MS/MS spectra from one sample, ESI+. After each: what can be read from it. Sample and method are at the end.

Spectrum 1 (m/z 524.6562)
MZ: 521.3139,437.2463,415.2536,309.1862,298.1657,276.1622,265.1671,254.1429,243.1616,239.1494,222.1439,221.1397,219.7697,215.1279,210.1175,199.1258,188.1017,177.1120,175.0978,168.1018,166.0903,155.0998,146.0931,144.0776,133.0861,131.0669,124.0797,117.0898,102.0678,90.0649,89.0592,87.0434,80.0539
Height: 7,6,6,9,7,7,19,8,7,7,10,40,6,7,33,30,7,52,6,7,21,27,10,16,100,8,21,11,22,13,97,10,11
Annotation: Low-mass fragments fit 133.0861 C6H13O3+, 89.0592 C4H9O2+, 87.0434 C4H7O2+. Commonly read as 133.0861 (polyethylene glycol unit), 89.0592 (polyethylene glycol unit), though other structures fit. Formula: undetermined. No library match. It comes off at 3.8 min.

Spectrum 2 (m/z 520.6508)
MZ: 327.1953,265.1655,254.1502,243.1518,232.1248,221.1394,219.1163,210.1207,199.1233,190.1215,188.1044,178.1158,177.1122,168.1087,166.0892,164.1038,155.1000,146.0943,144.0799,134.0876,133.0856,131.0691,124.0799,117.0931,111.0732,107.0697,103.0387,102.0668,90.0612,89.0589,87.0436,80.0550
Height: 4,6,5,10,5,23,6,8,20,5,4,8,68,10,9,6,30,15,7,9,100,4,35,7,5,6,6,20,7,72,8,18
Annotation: Low-mass fragments fit 144.0799 C10H10N+, 107.0697 C4H11O3+, 103.0387 C4H7O3+, 89.0589 C4H9O2+, 87.0436 C4H7O2+. Commonly read as 89.0589 (polyethylene glycol unit), though other structures fit. Formula: undetermined. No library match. It comes off at 3.8 min.

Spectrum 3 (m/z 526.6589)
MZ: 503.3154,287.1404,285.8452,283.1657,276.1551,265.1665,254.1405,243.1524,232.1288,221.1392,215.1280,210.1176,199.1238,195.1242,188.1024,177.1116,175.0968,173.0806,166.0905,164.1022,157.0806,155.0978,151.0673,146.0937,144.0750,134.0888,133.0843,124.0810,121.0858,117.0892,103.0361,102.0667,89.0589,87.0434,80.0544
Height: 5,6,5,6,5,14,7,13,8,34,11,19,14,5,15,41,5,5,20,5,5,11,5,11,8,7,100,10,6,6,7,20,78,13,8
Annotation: Low-mass fragments fit 121.0858 C5H13O3+, 89.0589 C4H9O2+, 87.0434 C4H7O2+. Commonly read as 89.0589 (polyethylene glycol unit), though other structures fit. Formula: undetermined. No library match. It comes off at 3.8 min.

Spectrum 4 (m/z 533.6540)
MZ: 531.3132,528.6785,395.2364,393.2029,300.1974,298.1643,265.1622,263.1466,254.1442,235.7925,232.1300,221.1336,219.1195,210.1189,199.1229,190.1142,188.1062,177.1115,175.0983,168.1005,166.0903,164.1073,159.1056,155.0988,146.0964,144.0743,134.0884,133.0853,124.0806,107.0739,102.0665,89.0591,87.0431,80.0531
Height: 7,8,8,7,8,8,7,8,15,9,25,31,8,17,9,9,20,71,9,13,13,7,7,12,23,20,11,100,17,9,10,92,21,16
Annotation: Low-mass fragments fit 164.1073 C10H14NO+, 146.0964 C10H12N+, 89.0591 C4H9O2+, 87.0431 C4H7O2+. Commonly read as 89.0591 (polyethylene glycol unit), though other structures fit. Formula: undetermined. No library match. It comes off at 3.8 min.

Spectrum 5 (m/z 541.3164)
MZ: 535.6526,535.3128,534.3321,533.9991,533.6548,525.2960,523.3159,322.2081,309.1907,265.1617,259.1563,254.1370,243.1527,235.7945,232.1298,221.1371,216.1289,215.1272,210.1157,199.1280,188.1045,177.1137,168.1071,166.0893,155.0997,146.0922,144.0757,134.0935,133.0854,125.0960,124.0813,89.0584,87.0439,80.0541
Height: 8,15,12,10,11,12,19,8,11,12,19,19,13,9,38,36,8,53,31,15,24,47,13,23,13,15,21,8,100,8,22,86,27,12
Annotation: Low-mass fragments fit 144.0757 C5H10N3O2+, 125.0960 C8H13O+, 89.0584 C4H9O2+, 87.0439 C4H7O2+. Commonly read as 89.0584 (polyethylene glycol unit), though other structures fit. Formula: undetermined. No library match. It comes off at 3.8 min.

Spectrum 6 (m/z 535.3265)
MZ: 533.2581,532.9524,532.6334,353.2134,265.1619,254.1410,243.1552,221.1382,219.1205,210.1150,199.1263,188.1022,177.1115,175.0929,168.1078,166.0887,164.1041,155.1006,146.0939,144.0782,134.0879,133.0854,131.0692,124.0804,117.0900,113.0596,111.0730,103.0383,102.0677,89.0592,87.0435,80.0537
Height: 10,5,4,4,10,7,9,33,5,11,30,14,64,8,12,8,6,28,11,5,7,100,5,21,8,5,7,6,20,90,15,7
annotation: -,-,-,-,-,-,-,-,-,-,-,-,-,-,-,-,-,-,-,-,-,-,C6H11O3+,-,C6H13O2+,C6H9O2+,-,C4H7O3+,-,-,C4H7O2+,-
Annotation: Best ion formula, uncertain: C30H47O8+. This scan alone may not settle the call. It comes off at 3.8 min.

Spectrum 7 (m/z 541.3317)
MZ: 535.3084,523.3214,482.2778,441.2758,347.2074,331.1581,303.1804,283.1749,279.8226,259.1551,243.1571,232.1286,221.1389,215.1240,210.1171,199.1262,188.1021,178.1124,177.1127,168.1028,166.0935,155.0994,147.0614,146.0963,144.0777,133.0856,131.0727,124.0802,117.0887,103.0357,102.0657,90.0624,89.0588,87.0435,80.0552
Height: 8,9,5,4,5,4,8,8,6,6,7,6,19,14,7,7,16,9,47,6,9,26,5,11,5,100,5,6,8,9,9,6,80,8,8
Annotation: Low-mass fragments fit 146.0963 C10H12N+, 89.0588 C4H9O2+, 87.0435 C4H7O2+. Commonly read as 89.0588 (polyethylene glycol unit), though other structures fit. Formula: undetermined. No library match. It comes off at 3.8 min.

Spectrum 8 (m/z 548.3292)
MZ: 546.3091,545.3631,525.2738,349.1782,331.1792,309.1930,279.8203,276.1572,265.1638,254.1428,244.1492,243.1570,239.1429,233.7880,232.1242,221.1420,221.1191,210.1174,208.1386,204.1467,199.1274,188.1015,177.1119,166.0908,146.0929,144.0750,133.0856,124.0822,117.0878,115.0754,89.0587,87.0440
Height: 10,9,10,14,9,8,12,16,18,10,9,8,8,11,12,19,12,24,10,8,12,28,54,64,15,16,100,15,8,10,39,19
annotation: -,-,-,-,-,-,-,C16H22NO3+,C12H25O6+,-,-,C13H23O4+,C17H19O+,-,C18H16+•,-,C16H15N+•,-,-,-,-,-,C8H17O4+,-,-,-,C6H13O3+,-,-,C6H11O2+,C4H9O2+,C4H7O2+
Annotation: Tentatively O=C(O)CCOCCOCCOCCOCCOCCOCCOCCOCCOCCOCCO (C23H46O13, [M+NH4]+). This scan alone may not settle the call. It comes off at 3.8 min.
Candidates for C23H46O13 [M+NH4]+, with the chance of each: 62% O=C(O)CCOCCOCCOCCOCCOCCOCCOCCOCCOCCOCCO; 38% something else

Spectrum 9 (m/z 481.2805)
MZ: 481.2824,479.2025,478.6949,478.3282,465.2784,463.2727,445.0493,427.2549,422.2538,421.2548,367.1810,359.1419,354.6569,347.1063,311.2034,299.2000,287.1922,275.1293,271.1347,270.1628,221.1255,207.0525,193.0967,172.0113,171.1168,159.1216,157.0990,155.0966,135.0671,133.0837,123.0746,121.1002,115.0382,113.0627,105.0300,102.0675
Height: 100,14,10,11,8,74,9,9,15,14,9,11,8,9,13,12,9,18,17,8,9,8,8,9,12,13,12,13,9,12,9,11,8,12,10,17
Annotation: Low-mass fragments fit 171.1168 C13H15+, 121.1002 C9H13+, 115.0382 C5H7O3+. Formula: undetermined. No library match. It comes off at 3.8 min.

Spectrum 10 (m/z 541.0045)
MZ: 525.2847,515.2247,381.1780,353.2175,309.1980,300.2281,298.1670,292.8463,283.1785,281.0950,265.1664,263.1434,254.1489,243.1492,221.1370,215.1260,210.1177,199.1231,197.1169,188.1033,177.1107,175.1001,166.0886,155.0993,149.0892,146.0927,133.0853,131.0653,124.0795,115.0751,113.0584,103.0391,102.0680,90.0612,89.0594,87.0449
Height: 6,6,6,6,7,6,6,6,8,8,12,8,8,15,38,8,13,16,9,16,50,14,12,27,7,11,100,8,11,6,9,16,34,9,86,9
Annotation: Low-mass fragments fit 103.0391 C4H7O3+, 89.0594 C4H9O2+. Commonly read as 89.0594 (polyethylene glycol unit), though other structures fit. Formula: undetermined. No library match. It comes off at 3.9 min.

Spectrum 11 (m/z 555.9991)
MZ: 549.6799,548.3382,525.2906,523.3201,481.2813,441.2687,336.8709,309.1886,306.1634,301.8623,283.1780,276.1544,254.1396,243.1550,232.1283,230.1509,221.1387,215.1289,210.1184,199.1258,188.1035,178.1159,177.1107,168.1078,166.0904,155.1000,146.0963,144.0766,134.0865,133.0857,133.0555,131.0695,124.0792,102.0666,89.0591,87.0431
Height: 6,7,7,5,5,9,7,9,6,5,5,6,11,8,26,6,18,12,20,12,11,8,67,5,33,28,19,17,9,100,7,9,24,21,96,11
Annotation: Low-mass fragments fit 146.0963 C10H12N+, 89.0591 C4H9O2+, 87.0431 C4H7O2+. Commonly read as 89.0591 (polyethylene glycol unit), though other structures fit. Formula: undetermined. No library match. It comes off at 3.9 min.

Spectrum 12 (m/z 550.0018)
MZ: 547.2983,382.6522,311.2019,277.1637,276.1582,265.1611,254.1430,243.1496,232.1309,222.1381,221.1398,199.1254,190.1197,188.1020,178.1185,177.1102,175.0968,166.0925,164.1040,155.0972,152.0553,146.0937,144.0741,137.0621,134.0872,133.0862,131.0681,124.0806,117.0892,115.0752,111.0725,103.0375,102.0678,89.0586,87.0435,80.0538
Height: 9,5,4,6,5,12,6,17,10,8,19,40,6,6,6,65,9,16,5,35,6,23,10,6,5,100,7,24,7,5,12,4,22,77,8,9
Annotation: Low-mass fragments fit 133.0862 C6H13O3+, 89.0586 C4H9O2+, 87.0435 C4H7O2+. Commonly read as 133.0862 (polyethylene glycol unit), 89.0586 (polyethylene glycol unit), though other structures fit. Formula: undetermined. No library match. It comes off at 3.9 min.

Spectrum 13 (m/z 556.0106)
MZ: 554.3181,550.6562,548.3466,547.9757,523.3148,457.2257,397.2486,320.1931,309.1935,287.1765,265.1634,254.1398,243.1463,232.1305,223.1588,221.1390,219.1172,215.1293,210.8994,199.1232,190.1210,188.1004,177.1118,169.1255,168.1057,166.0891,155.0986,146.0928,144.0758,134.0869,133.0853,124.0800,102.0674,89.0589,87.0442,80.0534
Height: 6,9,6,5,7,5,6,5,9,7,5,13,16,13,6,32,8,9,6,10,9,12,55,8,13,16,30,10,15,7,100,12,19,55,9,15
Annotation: Low-mass fragments fit 144.0758 C5H10N3O2+, 89.0589 C4H9O2+, 87.0442 C4H7O2+. Commonly read as 89.0589 (polyethylene glycol unit), though other structures fit. Formula: undetermined. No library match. It comes off at 3.9 min.

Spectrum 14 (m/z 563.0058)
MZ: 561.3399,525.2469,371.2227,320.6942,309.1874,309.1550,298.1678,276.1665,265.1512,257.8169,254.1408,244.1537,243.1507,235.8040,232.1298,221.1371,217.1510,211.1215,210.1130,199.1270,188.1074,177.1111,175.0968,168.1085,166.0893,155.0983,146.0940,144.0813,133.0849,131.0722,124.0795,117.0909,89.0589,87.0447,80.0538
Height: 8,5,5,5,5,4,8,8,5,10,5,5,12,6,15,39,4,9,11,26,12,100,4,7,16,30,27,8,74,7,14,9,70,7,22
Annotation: Low-mass fragments fit 144.0813 C10H10N+, 89.0589 C4H9O2+, 87.0447 C4H7O2+. Commonly read as 89.0589 (polyethylene glycol unit), though other structures fit. Formula: undetermined. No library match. It comes off at 3.9 min.

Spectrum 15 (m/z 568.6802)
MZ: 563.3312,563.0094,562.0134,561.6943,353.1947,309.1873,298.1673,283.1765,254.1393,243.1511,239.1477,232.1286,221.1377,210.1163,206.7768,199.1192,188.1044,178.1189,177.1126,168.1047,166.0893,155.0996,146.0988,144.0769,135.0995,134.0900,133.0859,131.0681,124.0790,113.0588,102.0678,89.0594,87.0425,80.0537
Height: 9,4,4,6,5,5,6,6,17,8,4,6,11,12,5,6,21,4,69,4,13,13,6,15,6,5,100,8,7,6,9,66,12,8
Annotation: Low-mass fragments fit 133.0859 C6H13O3+, 89.0594 C4H9O2+. Commonly read as 133.0859 (polyethylene glycol unit), 89.0594 (polyethylene glycol unit), though other structures fit. Formula: undetermined. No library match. It comes off at 3.9 min.

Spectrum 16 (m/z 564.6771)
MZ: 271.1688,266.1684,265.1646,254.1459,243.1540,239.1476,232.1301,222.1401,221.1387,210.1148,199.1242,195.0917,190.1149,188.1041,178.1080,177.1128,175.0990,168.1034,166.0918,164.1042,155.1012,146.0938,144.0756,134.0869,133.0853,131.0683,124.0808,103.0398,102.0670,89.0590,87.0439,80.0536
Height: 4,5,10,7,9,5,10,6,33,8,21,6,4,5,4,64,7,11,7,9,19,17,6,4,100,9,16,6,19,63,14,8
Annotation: Low-mass fragments fit 144.0756 C5H10N3O2+, 89.0590 C4H9O2+, 87.0439 C4H7O2+. Commonly read as 89.0590 (polyethylene glycol unit), though other structures fit. Formula: undetermined. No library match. It comes off at 3.9 min.

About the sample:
Species: Homo sapiens
Mass spectrometer: maXis
Study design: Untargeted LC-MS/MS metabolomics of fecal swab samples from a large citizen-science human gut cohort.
Material: feces
Extract: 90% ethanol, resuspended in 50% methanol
Clinical group: healthy
Data set: AmericanGut3K dataset
Tags: Fecal
